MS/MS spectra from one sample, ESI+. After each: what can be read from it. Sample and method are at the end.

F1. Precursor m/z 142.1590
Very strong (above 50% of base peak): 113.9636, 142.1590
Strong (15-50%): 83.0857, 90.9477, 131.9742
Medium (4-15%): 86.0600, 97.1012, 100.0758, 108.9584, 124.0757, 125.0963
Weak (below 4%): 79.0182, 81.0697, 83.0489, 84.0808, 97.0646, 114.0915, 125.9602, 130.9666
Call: Reads as inorganic or metal-containing ion. RT = 164 s

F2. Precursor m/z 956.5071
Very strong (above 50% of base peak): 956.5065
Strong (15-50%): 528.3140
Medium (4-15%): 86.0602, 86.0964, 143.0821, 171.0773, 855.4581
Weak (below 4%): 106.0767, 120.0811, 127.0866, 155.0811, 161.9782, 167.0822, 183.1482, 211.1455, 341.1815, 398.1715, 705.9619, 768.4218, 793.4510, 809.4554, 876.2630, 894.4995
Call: Fragments with one fitting formula: 127.0866 C6H11N2O+, 120.0811 C8H10N+, 86.0964 C5H12N+, 86.0602 C4H8NO+. RT = 165 s

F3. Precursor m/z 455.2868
Very strong (above 50% of base peak): 86.0966 [C5H12N+]
Strong (15-50%): 132.1020 [C6H14NO2+], 197.1284 [C10H17N2O2+], 231.1703 [C11H23N2O3+], 296.1960 [C15H26N3O3+], 324.1924 [C16H26N3O4+]
Medium (4-15%): 116.1071 [C6H14NO+], 120.0811 [C8H10N+], 129.0659 [C5H9N2O2+], 225.1241 [C11H17N2O3+], 245.1858 [C12H25N2O3+]
Weak (below 4%): 84.0444, 86.0602, 116.0704, 136.0755, 140.0703, 166.0869, 183.1131, 229.1535, 437.2781
Call: Likely formula C22H38N4O6 ([M+H]+, ion C22H39N4O6+). RT = 170 s

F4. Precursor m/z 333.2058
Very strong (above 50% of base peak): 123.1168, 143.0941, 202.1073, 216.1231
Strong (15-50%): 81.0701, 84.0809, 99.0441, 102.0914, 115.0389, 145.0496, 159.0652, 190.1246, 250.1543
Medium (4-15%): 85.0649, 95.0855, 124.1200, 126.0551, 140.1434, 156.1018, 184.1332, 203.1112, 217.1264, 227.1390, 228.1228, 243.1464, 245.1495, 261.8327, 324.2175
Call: Fragments with one fitting formula: 156.1018 C8H14NO2+, 140.1434 C9H18N+, 126.0551 C6H8NO2+, 123.1168 C9H15+, 115.0389 C5H7O3+, 102.0914 C5H12NO+, 99.0441 C5H7O2+, 95.0855 C7H11+, 85.0649 C5H9O+, 84.0809 C5H10N+, 81.0701 C6H9+. RT = 176 s

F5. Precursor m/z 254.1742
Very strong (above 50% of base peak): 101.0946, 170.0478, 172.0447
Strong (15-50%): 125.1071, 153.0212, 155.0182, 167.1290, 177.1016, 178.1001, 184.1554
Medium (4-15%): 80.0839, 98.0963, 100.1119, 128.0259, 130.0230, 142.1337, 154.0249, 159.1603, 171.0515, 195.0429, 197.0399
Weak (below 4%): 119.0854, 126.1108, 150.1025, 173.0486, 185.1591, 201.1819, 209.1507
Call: Best ion formula, uncertain: C14H24NO3+. A better scan would help confirm this. Much of the strong signal is not assigned to this ion. RT = 182 s

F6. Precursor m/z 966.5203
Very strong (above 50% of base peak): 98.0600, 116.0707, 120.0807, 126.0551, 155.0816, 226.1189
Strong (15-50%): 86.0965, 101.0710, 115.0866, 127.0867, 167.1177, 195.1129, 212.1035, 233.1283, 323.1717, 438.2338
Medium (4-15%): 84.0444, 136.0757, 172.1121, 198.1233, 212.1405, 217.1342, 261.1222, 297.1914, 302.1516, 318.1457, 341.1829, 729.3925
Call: Fragments with one fitting formula: 172.1121 C12H14N+, 155.0816 C7H11N2O2+, 136.0757 C8H10NO+, 127.0867 C6H11N2O+, 126.0551 C6H8NO2+, 120.0807 C8H10N+, 116.0707 C5H10NO2+, 115.0866 C5H11N2O+, 101.0710 C4H9N2O+, 98.0600 C5H8NO+, 86.0965 C5H12N+, 84.0444 C4H6NO+. RT = 184 s

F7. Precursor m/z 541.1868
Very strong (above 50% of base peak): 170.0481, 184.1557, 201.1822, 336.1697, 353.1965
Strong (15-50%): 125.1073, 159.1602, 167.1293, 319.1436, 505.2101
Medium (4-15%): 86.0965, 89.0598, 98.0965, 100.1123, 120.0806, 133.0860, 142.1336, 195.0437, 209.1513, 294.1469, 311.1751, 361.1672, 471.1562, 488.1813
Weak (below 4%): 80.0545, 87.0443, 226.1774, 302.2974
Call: Mass differences fit HCl to 505.2101. Fragments with one fitting formula: 159.1602 C7H19N4+, 142.1336 C7H16N3+, 133.0860 C6H13O3+, 125.1073 C7H13N2+, 120.0806 C8H10N+, 100.1123 C6H14N+, 98.0965 C6H12N+, 89.0598 C4H9O2+, 86.0965 C5H12N+. RT = 186 s

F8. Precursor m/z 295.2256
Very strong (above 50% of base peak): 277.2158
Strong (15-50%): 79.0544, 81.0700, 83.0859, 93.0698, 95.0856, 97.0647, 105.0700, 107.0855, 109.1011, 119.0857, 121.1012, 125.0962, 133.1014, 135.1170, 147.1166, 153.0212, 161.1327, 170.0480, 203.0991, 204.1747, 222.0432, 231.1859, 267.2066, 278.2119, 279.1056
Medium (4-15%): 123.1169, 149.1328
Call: Mass differences fit H2O to 277.2158. Fragments with one fitting formula: 161.1327 C12H17+, 149.1328 C11H17+, 147.1166 C11H15+, 135.1170 C10H15+, 133.1014 C10H13+, 125.0962 C8H13O+, 123.1169 C9H15+, 121.1012 C9H13+, 119.0857 C9H11+, 109.1011 C8H13+, 107.0855 C8H11+, 105.0700 C8H9+, 97.0647 C6H9O+, 95.0856 C7H11+, 93.0698 C7H9+, 83.0859 C6H11+, 81.0700 C6H9+, 79.0544 C6H7+. RT = 190 s

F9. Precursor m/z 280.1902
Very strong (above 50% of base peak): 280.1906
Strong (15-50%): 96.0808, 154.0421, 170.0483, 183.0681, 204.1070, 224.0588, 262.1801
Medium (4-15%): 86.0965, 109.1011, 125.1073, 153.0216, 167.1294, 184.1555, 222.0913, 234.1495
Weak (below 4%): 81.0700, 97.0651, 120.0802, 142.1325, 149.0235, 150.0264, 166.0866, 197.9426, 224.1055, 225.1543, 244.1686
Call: Best ion formula, uncertain: C16H26NO3+. RT = 190 s

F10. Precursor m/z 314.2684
Very strong (above 50% of base peak): 279.2316 [C18H31O2+ (H2O + NH3 lost)]
Strong (15-50%): 81.0701 [C6H9+], 95.0856 [C7H11+], 99.0805 [C6H11O+], 109.1014 [C8H13+], 147.1170 [C11H15+]
Medium (4-15%): 86.0966, 91.0543 [C7H7+], 93.0698 [C7H9+], 107.0857 [C8H11+], 121.1011 [C9H13+], 123.1166 [C9H15+], 135.1167 [C10H15+], 137.1325 [C10H17+], 163.1481 [C12H19+], 165.1275 [C11H17O+], 243.2106 [C18H27+ (H9NO3 lost)], 261.2213 [C18H29O+ (2 H2O + NH3 lost)], 282.2434 [C17H32NO2+ (CH4O lost)], 296.2578 [C18H34NO2+ (H2O lost)], 314.2694 [precursor]
Weak (below 4%): 83.0857, 87.0998, 105.0701, 119.0853, 131.0851, 149.1324, 163.1121
Call: Likely formula C18H32O3 ([M+NH4]+, ion C18H36NO3+). RT = 193 s

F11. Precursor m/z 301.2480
Very strong (above 50% of base peak): 84.0809 [C5H10N+]
Strong (15-50%): 238.2166 [C15H28NO+ (CH5NO2 lost)], 301.2482 [precursor]
Medium (4-15%): 130.0863 [C6H12NO2+], 147.1128 [C6H15N2O2+]
Weak (below 4%): 86.0965, 129.1022, 255.2429
Call: Tentatively Lys-C10:0, CCCCCCCCCC(=O)NC(CCCCN)C(=O)O (C16H32N2O3, [M+H]+). Likely class: Carboxylic acids and derivatives. RT = 200 s.
Candidates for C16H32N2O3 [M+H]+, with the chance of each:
- Lys-C10:0, CCCCCCCCCC(=O)NC(CCCCN)C(=O)O 51%
- C10:0 N-Acyl Lysine, CCCCCCCCCC(=O)NCCCCC(N)C(=O)O 4%
- none of these 45%

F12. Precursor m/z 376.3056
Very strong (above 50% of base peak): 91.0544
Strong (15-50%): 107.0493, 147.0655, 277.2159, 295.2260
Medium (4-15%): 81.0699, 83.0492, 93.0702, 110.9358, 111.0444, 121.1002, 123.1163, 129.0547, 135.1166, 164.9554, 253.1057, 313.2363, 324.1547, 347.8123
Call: Ranked ion formulas (unconfirmed): C20H42NO5+ 0.88. If right, neutral C20H38O5, [M+NH4]+. If C20H42NO5+: main product ions: 313.2363 C18H33O4+, 295.2260 C18H31O3+, 277.2159 C18H29O2+, 147.0655 C6H11O4+, 135.1166 C10H15+, 129.0547 C6H9O3+, 123.1163 C9H15+, 121.1002 C9H13+, 111.0444 C6H7O2+, 107.0493 C7H7O+, 93.0702 C7H9+, 91.0544 C7H7+, 83.0492 C5H7O+, 81.0699 C6H9+. RT = 210 s

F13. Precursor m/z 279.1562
Very strong (above 50% of base peak): 279.1566 [precursor]
Strong (15-50%): 80.9481, 149.0233
Medium (4-15%): 81.0701 [C6H9+], 95.0855 [C7H11+], 107.0855 [C8H11+], 109.1011 [C8H13+], 123.1166 [C9H15+], 219.0570
Weak (below 4%): 90.9765, 91.0540, 93.0698 [C7H9+], 105.0702 [C8H9+], 107.9671, 120.0811, 121.0643 [C8H9O+], 121.1007 [C9H13+], 133.1011 [C10H13+], 135.0802 [C9H11O+], 135.1168 [C10H15+], 136.1117, 158.9583, 159.1165 [C12H15+], 173.1325 [C13H17+], 219.1216, 261.1464 [C14H22NaO3+ (H2O lost)], 261.2231
Call: Ion formula C14H24NaO4+; adduct and structure open. This ion alone may not settle the call. RT = 214 s

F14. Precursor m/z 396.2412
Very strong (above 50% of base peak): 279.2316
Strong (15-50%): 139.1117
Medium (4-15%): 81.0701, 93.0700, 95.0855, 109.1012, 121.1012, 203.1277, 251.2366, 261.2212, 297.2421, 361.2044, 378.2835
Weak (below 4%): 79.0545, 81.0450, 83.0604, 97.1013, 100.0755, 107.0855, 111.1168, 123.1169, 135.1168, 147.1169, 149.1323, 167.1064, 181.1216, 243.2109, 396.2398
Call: Fragments with one fitting formula: 139.1117 C9H15O+, 121.1012 C9H13+, 109.1012 C8H13+, 95.0855 C7H11+, 81.0701 C6H9+. RT = 217 s

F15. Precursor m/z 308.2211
Very strong (above 50% of base peak): 308.2216 [precursor]
Strong (15-50%): 262.2164 [C17H28NO+ (CH2O2 lost)], 290.2112 [C18H28NO2+ (H2O lost)]
Weak (below 4%): 148.0759, 149.0838
Call: Tentatively O=C(O)CC1(CN2CC3(CCCCC3)CC2=O)CCCCC1 (C18H29NO3, [M+H]+). RT = 219 s.
Candidates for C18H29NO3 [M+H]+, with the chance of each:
- O=C(O)CC1(CN2CC3(CCCCC3)CC2=O)CCCCC1 64%
- none of these 36%

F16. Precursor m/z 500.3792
Very strong (above 50% of base peak): 117.0910 [C6H13O2+]
Strong (15-50%): 115.0753 [C6H11O2+], 175.1329 [C9H19O3+], 233.1751 [C12H25O4+]
Medium (4-15%): 99.0807 [C6H11O+], 101.0961 [C6H13O+], 291.2151, 447.3486, 483.3535 [C24H51O9+ (NH3 lost)]
Weak (below 4%): 97.0649, 157.1222, 391.7214, 448.3520
Call: [M+NH4]+ of C24H50O9, probably PPG (8), CC(O)COC(C)COC(C)COC(C)COC(C)COC(C)COC(C)COC(C)CO. Likely class: Organooxygen compounds. RT = 223 s.
Candidates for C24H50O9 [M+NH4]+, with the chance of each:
- PPG (8), CC(O)COC(C)COC(C)COC(C)COC(C)COC(C)COC(C)COC(C)CO 77%
- OCCCOCCCOCCCOCCCOCCCOCCCOCCCOCCCO 5%
- CC(O)COC(C)COC(C)COC(C)COCC(C)OCC(C)OCC(C)OCC(C)O 4%
- none of these 14%

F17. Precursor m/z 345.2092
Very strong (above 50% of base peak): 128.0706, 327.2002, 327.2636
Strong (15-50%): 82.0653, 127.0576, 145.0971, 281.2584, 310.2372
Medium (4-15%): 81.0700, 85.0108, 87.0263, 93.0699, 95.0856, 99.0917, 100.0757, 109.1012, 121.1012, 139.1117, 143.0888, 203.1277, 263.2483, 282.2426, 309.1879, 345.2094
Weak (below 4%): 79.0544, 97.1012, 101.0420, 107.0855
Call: Mass differences fit H2O to 327.2002. Fragments with one fitting formula: 145.0971 C6H13N2O2+, 139.1117 C9H15O+, 128.0706 C6H10NO2+, 121.1012 C9H13+, 100.0757 C5H10NO+, 99.0917 C5H11N2+, 95.0856 C7H11+, 93.0699 C7H9+, 82.0653 C5H8N+, 81.0700 C6H9+. RT = 224 s

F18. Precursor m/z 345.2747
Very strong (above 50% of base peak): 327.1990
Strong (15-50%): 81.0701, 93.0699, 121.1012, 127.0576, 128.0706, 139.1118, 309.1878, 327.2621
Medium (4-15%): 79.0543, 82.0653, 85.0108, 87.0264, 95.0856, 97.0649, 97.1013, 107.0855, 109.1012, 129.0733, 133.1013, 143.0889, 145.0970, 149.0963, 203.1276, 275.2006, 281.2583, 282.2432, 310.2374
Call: Best ion formula, uncertain: C18H37N2O4+. A better scan would help confirm this. RT = 226 s

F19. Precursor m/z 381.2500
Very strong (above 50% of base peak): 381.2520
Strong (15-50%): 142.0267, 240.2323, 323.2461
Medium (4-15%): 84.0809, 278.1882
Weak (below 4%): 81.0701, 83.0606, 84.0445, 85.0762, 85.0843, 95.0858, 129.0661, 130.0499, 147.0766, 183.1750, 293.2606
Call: Mass differences fit C2H8NO4P to 240.2323. Fragments with one fitting formula: 147.0766 C5H11N2O3+, 130.0499 C5H8NO3+, 129.0661 C5H9N2O2+, 85.0762 C4H9N2+, 84.0809 C5H10N+, 83.0606 C4H7N2+. RT = 235 s

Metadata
Organism: Homo sapiens
Instrument: Q Exactive
Method: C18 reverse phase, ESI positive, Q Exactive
Extract: methanol-water (1:1)
Clinical group: no disease reported
Material: tooth powder
Study: phase2 1000 teeth
